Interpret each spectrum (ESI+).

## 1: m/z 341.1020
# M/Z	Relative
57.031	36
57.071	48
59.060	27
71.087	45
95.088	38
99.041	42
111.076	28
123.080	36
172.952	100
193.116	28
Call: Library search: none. No formula scored well. Low-mass fragments fit 123.080 C8H11O+, 59.060 C2H7N2+, 57.071 C4H9+. Observed at 3.3 min.

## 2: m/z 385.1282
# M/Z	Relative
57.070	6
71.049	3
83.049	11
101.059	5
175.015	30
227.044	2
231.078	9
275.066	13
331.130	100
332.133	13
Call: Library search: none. No formula scored well. Low-mass fragments fit 83.049 C5H7O+, 57.070 C4H9+. Observed at 3.4 min.

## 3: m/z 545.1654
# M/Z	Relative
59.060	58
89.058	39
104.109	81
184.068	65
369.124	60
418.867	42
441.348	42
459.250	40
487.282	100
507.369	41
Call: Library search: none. No formula scored well. Low-mass fragments fit 59.060 C2H7N2+. Observed at 3.2 min.

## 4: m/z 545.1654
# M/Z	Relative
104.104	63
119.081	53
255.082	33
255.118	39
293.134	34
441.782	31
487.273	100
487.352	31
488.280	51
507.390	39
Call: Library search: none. No formula scored well. Low-mass fragments fit 119.081 C4H11N2O2+. Observed at 3.1 min.

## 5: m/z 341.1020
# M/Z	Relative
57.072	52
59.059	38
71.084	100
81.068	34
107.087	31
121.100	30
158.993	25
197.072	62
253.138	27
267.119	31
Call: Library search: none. No formula scored well. Observed at 3.1 min.

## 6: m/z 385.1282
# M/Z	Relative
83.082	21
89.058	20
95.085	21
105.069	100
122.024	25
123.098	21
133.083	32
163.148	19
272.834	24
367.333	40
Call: Ion formula probably C21H21O7+. Much of the strong signal is not assigned to this ion. Observed at 3.2 min.

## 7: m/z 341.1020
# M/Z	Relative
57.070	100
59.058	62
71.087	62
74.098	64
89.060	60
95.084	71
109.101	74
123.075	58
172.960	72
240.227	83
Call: Ion formula probably C19H17O6+. Much of the strong signal is not assigned to this ion. Observed at 3.2 min.

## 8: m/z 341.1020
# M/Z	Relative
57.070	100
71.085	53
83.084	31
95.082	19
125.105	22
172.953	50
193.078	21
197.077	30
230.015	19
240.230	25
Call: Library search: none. No formula scored well. Low-mass fragments fit 71.085 C5H11+, 57.070 C4H9+. Observed at 3.6 min.

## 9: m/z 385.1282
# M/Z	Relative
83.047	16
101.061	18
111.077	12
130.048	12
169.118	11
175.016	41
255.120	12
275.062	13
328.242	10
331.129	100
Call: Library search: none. No formula scored well. Observed at 3.6 min.

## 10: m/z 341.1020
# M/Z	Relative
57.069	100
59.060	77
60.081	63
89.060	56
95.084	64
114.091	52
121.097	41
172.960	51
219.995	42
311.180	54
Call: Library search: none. No formula scored well. Low-mass fragments fit 89.060 C4H9O2+, 60.081 C3H10N+, 59.060 C2H7N2+. Commonly read as 89.060 (polyethylene glycol unit), though other structures fit. Observed at 3.4 min.

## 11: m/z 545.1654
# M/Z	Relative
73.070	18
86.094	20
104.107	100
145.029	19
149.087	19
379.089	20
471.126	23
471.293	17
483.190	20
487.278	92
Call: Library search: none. No formula scored well. Low-mass fragments fit 104.107 C5H14NO+. Commonly read as 104.107 (choline), though other structures fit. Observed at 3.5 min.

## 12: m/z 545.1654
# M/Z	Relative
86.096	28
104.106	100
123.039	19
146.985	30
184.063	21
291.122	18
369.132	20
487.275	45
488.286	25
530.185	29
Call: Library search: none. No formula scored well. Neutral losses: C6H8O6 to 369.132. Low-mass fragments fit 104.106 C5H14NO+, 86.096 C5H12N+. Commonly read as 104.106 (choline), 86.096 (leucine or isoleucine immonium), though other structures fit. Observed at 3.2 min.

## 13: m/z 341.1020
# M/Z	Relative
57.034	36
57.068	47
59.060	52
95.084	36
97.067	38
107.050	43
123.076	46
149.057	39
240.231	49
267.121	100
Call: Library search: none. No formula scored well. Low-mass fragments fit 107.050 C7H7O+, 59.060 C2H7N2+, 57.034 C3H5O+. Observed at 3.0 min.

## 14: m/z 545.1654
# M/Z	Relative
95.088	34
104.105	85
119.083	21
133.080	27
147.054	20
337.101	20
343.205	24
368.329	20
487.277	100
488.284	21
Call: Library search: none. No formula scored well. Observed at 3.4 min.

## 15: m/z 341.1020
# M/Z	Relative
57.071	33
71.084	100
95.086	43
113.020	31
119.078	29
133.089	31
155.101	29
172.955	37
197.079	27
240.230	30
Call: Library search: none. No formula scored well. Low-mass fragments fit 95.086 C7H11+, 71.084 C5H11+. Observed at 3.6 min.

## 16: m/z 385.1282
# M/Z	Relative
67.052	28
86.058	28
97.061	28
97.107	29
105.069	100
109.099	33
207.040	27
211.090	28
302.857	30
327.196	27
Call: Ion formula probably C21H21O7+. A better scan would help confirm this. Much of the strong signal is not assigned to this ion. Observed at 3.0 min.

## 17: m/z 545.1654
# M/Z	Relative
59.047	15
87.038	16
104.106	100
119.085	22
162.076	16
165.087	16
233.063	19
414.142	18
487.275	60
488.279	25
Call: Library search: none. No formula scored well. Low-mass fragments fit 119.085 C9H11+, 104.106 C5H14NO+. Commonly read as 104.106 (choline), though other structures fit. Observed at 3.3 min.

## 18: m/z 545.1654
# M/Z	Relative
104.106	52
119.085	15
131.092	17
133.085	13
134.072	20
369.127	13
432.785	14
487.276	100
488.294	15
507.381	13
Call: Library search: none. No formula scored well. Low-mass fragments fit 119.085 C9H11+. Observed at 3.6 min.

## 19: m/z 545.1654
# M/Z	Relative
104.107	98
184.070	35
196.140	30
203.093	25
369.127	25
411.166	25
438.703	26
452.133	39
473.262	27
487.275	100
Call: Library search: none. No formula scored well. Low-mass fragments fit 104.107 C5H14NO+. Commonly read as 104.107 (choline), though other structures fit. Observed at 3.3 min.

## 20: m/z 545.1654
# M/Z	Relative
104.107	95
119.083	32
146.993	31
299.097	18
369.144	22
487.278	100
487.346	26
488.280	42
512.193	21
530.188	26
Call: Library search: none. No formula scored well. Low-mass fragments fit 104.107 C5H14NO+. Commonly read as 104.107 (choline), though other structures fit. Observed at 3.6 min.

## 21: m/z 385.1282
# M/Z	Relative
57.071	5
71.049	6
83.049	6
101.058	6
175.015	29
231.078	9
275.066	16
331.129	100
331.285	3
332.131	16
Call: Ion formula probably C21H21O7+. A better scan would help confirm this. Much of the strong signal is not assigned to this ion. Observed at 3.4 min.

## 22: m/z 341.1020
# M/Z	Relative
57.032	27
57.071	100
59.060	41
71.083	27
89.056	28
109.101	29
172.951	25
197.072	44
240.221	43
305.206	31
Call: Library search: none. No formula scored well. Low-mass fragments fit 109.101 C8H13+, 59.060 C2H7N2+. Observed at 3.3 min.

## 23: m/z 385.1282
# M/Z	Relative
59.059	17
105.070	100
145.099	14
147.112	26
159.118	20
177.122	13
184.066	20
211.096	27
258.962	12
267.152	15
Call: Ion formula probably C21H21O7+. Observed at 3.1 min.

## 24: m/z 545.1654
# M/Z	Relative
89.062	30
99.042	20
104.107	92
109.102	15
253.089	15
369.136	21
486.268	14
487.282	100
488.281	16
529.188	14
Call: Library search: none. No formula scored well. Low-mass fragments fit 109.102 C8H13+, 104.107 C5H14NO+. Commonly read as 104.107 (choline), though other structures fit. Observed at 3.5 min.

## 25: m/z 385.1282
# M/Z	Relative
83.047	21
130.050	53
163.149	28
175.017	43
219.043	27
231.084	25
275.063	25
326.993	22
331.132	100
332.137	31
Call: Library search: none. No formula scored well. Low-mass fragments fit 163.149 C12H19+, 130.050 C5H8NO3+. Observed at 3.7 min.

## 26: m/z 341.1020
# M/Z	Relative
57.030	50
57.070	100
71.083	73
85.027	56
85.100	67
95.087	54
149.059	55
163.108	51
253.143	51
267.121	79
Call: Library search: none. No formula scored well. Low-mass fragments fit 85.100 C6H13+, 85.027 C4H5O2+, 57.070 C4H9+. Observed at 3.0 min.

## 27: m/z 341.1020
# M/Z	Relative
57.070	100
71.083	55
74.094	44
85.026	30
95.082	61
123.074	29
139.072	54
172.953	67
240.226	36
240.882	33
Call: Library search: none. No formula scored well. Low-mass fragments fit 57.070 C4H9+. Observed at 3.1 min.

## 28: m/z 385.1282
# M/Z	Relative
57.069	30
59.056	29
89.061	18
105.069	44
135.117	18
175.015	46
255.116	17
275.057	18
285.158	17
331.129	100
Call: Ion formula probably C21H21O7+. A better scan would help confirm this. Much of the strong signal is not assigned to this ion. Observed at 3.2 min.

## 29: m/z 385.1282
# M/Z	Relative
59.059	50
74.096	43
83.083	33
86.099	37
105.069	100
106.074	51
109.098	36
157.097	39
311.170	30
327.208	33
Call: Ion formula probably C21H21O7+. Much of the strong signal is not assigned to this ion. Observed at 3.1 min.

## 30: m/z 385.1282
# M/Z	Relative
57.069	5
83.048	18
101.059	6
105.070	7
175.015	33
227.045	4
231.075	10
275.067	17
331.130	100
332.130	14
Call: Ion formula probably C21H21O7+. A better scan would help confirm this. Much of the strong signal is not assigned to this ion. Observed at 3.3 min.

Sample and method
Sample origin: Homo sapiens
MS platform: 6520 Quadrupole Time-of-Flight LC/MS
Study design: In vitro metabolism of curcumin by human liver microsomes, analysed by LC-MS to detect curcumin metabolites.
Preparation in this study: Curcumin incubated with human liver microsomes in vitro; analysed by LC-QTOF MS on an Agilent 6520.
Material: human liver microsomes
Setting: in vitro incubation
Treatment: curcumin
Title: curcumin metabolite by human liver microsomes in vitro
MassIVE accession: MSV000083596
